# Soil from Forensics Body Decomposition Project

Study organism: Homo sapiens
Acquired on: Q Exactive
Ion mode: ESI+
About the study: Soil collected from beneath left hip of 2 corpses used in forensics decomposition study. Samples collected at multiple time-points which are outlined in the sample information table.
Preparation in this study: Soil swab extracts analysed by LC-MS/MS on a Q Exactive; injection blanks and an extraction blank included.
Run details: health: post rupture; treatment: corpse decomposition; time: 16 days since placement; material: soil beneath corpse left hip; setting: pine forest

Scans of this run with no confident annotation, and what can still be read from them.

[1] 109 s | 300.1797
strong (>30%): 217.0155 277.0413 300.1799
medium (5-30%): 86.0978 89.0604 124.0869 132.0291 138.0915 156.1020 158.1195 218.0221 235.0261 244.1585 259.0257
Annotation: Best ion formula, uncertain: C15H26NO5+. A better scan would help confirm this.

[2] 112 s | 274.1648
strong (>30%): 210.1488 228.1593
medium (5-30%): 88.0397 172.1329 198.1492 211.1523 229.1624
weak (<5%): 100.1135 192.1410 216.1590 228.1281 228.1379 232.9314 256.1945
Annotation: Precursor loses CH2O2 to 228.1593, CH2O2 + H2O to 210.1488. Main product ions: 228.1593 C12H22NO3+, 210.1488 C12H20NO2+, 172.1329 C9H18NO2+. Likely formula C13H23NO5 ([M+H]+, ion C13H24NO5+).

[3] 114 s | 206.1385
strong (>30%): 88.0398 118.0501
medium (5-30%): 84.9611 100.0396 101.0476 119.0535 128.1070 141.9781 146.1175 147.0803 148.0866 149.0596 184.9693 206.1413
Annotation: Precursor loses C2H4O2 to 146.1175. Best ion formula, uncertain: C9H20NO4+. The call may need more than this one scan.

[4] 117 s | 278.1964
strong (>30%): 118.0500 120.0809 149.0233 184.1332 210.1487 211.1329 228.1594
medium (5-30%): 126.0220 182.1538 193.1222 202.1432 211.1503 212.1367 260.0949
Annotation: Best ion formula, uncertain: C13H28NO5+.

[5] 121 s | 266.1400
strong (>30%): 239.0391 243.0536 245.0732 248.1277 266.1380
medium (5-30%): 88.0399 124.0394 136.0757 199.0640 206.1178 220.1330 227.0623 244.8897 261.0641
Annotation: Small ions: 136.0757 C8H10NO+, 124.0394 C6H6NO2+, 88.0399 C3H6NO2+. No confident formula. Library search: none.

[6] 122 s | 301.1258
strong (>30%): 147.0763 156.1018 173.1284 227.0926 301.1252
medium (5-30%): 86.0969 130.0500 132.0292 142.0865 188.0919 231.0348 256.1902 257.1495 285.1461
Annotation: Small ions: 156.1018 C8H14NO2+, 147.0763 C5H11N2O3+, 142.0865 C7H12NO2+, 130.0500 C5H8NO3+, 86.0969 C5H12N+. No confident formula. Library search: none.

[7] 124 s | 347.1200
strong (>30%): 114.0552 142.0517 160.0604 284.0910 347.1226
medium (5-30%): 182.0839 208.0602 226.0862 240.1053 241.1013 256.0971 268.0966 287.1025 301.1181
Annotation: Small ions: 114.0552 C5H8NO2+. No confident formula. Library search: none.

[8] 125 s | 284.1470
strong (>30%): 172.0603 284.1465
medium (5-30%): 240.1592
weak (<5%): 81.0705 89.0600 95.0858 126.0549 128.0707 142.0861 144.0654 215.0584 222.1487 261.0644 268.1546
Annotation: Best ion formula, uncertain: C12H23NNaO5+. Another ion of the same compound would help confirm this.

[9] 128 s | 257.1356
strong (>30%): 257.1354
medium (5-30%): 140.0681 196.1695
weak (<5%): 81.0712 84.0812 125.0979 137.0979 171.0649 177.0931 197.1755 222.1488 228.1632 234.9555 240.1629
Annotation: No confident formula. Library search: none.

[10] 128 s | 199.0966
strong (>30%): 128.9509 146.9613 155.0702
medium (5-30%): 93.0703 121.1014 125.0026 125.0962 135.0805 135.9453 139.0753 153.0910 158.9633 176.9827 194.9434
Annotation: Precursor loses CH2O2 to 153.0910, C2H4O2 to 139.0753, CH2O2 + H2O to 135.0805, C2H2O3 to 125.0962. Peaks explained: 155.0702 C8H11O3+, 135.0805 C9H11O+, 93.0703 C7H9+. Likely formula C10H14O4 ([M+H]+, ion C10H15O4+).
Possible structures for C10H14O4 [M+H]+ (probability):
- Stagonolide d, CC1OC(=O)CCC(O)C=CC2OC12 0.13
- not listed 0.87

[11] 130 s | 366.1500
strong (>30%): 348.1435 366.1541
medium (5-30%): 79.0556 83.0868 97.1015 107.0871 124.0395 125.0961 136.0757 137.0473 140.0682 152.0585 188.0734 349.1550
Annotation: Small ions: 136.0757 C8H10NO+, 125.0961 C8H13O+, 124.0395 C6H6NO2+, 97.1015 C7H13+. No confident formula. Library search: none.

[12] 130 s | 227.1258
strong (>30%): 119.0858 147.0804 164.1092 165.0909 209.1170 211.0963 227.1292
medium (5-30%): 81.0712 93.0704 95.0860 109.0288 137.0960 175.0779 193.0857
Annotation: Small ions: 137.0960 C9H13O+. No confident formula. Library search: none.

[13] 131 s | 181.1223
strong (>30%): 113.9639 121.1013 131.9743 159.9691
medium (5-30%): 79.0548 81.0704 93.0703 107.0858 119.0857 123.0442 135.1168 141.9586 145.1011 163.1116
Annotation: Precursor loses H2O to 163.1116, 2 H2O to 145.1011. Fragments: 163.1116 C11H15O+, 107.0858 C8H11+, 93.0703 C7H9+, 81.0704 C6H9+. Likely formula C11H16O2 ([M+H]+, ion C11H17O2+). Much of the strong signal is not assigned to this ion.

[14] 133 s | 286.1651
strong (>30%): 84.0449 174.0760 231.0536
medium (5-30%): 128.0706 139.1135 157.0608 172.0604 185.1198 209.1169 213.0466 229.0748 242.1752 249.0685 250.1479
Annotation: Precursor loses CO2 to 242.1752. Assigned ions: 174.0760 C7H12NO4+, 84.0449 C4H6NO+. Best ion formula, uncertain: C14H24NO5+.

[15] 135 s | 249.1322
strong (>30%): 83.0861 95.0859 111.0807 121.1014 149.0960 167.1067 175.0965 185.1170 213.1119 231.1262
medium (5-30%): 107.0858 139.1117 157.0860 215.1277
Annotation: Precursor loses 2 H2O to 213.1119, CH2O2 + H2O to 185.1170. Fragment formulas: 213.1119 C11H17O4+, 175.0965 C8H15O4+. Tentatively the lipid MG 8:1;O2 (C11H20O6, [M+H]+).

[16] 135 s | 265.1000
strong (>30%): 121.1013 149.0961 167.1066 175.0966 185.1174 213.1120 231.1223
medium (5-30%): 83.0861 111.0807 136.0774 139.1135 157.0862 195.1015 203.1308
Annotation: Small ions: 149.0961 C10H13O+, 111.0807 C7H11O+, 83.0861 C6H11+. No confident formula. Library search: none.

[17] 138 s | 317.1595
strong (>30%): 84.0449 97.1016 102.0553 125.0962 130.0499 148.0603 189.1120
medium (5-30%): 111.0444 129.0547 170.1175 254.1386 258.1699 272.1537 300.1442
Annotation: Small ions: 170.1175 C9H16NO2+, 130.0499 C5H8NO3+, 129.0547 C6H9O3+, 125.0962 C8H13O+, 111.0444 C6H7O2+, 102.0553 C4H8NO2+, 97.1016 C7H13+, 84.0449 C4H6NO+. No confident formula. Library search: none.

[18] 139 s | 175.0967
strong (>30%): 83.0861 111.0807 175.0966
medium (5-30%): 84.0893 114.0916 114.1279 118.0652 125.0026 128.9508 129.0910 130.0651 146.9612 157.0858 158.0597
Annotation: Precursor loses H2O to 157.0858, CH2O2 to 129.0910, CH2O2 + H2O to 111.0807. Main product ions: 157.0858 C8H13O3+, 129.0910 C7H13O2+, 111.0807 C7H11O+, 83.0861 C6H11+. Likely formula C8H14O4 ([M+H]+, ion C8H15O4+).

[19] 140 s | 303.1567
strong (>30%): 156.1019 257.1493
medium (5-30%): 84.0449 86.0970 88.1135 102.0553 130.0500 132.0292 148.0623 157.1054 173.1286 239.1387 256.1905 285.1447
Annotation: Small ions: 173.1286 C8H17N2O2+, 156.1019 C8H14NO2+, 148.0623 C6H6N5+, 130.0500 C5H8NO3+, 102.0553 C4H8NO2+, 86.0970 C5H12N+, 84.0449 C4H6NO+. No confident formula. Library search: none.

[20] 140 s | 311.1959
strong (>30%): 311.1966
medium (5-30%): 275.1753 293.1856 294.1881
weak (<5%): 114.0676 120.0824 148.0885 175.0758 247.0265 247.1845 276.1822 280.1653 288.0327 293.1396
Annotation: Precursor loses H2O to 293.1856, 2 H2O to 275.1753. Likely formula C16H26N2O4 ([M+H]+, ion C16H27N2O4+).

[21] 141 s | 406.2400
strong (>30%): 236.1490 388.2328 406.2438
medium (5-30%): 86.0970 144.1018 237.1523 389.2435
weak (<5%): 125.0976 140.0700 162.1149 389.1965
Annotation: Small ions: 144.1018 C7H14NO2+, 86.0970 C5H12N+. No confident formula. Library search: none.

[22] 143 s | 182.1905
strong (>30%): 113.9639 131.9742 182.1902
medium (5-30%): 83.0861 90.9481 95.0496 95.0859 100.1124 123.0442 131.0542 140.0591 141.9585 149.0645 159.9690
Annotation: Ion formula C12H24N+; adduct and structure open. Much of the strong signal is not assigned to this ion.

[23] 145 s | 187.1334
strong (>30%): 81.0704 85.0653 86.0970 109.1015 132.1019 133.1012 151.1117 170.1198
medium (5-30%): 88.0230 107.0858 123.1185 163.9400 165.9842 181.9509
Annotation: Precursor loses 2 H2O to 151.1117, CH2O2 + H2O to 123.1185. Small ions: 132.1019 C6H14NO2+, 109.1015 C8H13+, 85.0653 C5H9O+, 81.0704 C6H9+. No confident formula. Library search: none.

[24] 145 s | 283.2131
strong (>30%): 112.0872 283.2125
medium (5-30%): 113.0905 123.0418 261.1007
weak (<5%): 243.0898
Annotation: Small ions: 112.0872 C5H10N3+. Candidate ion formulas, none certain: C14H27N4O2+ (53% of fragment height). The first would be C14H26N4O2 as [M+H]+. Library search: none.

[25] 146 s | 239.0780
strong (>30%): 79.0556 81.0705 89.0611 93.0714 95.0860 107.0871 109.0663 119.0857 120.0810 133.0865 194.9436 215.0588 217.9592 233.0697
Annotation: Small ions: 120.0810 C8H10N+, 119.0857 C9H11+, 81.0705 C6H9+. No confident formula. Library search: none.

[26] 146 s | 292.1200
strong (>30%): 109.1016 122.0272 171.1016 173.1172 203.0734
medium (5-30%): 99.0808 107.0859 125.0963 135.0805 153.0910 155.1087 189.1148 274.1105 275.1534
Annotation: Precursor loses H2O to 274.1105. Peaks explained: 203.0734 C9H15O3S+, 173.1172 C9H17O3+, 122.0272 C3H8NO2S+. Likely formula C12H21NO5S ([M+H]+, ion C12H22NO5S+).

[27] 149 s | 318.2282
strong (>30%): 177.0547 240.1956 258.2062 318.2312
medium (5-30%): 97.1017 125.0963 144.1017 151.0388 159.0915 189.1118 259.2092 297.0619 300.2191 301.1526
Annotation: Precursor loses H2O to 300.2191. Small ions: 159.0915 C10H11N2+, 144.1017 C7H14NO2+, 125.0963 C8H13O+, 97.1017 C7H13+. No confident formula. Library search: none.

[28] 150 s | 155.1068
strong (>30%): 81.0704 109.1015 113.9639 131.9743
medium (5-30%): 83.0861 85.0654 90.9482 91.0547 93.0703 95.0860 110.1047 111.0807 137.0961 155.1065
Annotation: Precursor loses CH2O2 to 109.1015, C2H4O2 to 95.0860. Assigned ions: 109.1015 C8H13+, 95.0860 C7H11+, 81.0704 C6H9+. Ion formula C9H15O2+; adduct and structure open. Possibly formed in the source.

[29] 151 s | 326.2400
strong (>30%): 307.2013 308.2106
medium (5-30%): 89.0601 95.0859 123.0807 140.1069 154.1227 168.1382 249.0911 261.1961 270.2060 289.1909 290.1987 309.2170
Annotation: Small ions: 123.0807 C8H11O+, 95.0859 C7H11+, 89.0601 C4H9O2+. No confident formula. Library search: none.
